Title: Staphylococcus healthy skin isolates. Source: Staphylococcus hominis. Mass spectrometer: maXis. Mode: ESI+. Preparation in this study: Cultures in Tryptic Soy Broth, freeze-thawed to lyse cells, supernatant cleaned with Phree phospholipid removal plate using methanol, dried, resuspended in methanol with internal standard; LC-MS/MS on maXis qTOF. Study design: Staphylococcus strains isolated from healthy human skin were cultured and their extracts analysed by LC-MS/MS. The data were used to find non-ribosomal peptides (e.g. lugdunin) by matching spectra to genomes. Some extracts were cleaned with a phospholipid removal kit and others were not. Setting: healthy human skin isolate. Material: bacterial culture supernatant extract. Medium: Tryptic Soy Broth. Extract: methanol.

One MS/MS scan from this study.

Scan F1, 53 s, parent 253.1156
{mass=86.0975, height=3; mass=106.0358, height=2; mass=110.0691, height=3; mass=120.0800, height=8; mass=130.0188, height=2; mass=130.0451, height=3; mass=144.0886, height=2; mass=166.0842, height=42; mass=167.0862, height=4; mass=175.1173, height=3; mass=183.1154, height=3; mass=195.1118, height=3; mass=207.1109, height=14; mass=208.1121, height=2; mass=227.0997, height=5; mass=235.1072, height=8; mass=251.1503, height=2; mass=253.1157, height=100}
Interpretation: C12H17N2O4+; most likely C12H16N2O4 as [M+H]+. No structure assigned. Likely class: Carboxylic acids and derivatives. (p = 0.72).
Ranked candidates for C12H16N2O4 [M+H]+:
  Ser-phe, NC(CO)C(=O)NC(Cc1ccccc1)C(=O)O, p=14%
  none of these, p=86%
